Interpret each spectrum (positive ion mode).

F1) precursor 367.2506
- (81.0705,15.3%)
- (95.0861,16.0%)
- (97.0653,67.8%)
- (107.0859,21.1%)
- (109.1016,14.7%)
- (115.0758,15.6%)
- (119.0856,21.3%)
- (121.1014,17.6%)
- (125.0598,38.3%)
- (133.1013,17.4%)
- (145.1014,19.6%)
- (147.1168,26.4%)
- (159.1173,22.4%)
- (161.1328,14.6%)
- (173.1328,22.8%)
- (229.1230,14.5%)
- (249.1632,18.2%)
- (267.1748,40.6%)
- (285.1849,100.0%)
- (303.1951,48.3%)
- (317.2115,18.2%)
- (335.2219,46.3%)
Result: By mass alone: 173.1328 C13H17+, 161.1328 C12H17+, 159.1173 C12H15+, 147.1168 C11H15+, 145.1014 C11H13+, 133.1013 C10H13+, 121.1014 C9H13+, 119.0856 C9H11+, 109.1016 C8H13+, 107.0859 C8H11+, 95.0861 C7H11+, 81.0705 C6H9+. No formula scored well. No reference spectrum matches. RT = 361 s

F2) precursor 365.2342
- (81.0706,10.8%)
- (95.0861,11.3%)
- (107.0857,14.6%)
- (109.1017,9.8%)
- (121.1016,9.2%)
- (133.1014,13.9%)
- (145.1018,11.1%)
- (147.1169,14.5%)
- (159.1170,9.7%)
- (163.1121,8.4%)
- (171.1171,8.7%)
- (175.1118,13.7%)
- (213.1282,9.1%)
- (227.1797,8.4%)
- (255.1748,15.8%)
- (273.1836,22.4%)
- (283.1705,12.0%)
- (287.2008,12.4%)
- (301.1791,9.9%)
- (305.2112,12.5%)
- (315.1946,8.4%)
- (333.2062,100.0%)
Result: By mass alone: 171.1171 C13H15+, 159.1170 C12H15+, 147.1169 C11H15+, 145.1018 C11H13+, 133.1014 C10H13+, 121.1016 C9H13+, 109.1017 C8H13+, 107.0857 C8H11+, 95.0861 C7H11+, 81.0706 C6H9+. Formula candidates: C21H33O5+ (90% of fragment height). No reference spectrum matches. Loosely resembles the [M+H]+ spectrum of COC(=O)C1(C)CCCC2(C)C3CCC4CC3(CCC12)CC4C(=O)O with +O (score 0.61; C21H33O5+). RT = 363 s

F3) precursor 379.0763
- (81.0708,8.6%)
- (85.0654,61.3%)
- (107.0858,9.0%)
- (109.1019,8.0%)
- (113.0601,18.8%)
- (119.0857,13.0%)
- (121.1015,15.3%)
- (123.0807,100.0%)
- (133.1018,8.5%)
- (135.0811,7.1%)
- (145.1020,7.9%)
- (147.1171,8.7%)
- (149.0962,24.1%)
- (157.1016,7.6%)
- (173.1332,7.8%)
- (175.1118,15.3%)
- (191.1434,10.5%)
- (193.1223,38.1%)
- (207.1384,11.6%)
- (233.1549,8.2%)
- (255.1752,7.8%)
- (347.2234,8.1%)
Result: By mass alone: 173.1332 C13H17+, 157.1016 C12H13+, 147.1171 C11H15+, 145.1020 C11H13+, 135.0811 C9H11O+, 133.1018 C10H13+, 121.1015 C9H13+, 119.0857 C9H11+, 109.1019 C8H13+, 107.0858 C8H11+, 85.0654 C5H9O+, 81.0708 C6H9+. No formula scored well. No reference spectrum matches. RT = 365 s

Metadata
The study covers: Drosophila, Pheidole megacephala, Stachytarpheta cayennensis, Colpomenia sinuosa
Instrument: Q Exactive
Method: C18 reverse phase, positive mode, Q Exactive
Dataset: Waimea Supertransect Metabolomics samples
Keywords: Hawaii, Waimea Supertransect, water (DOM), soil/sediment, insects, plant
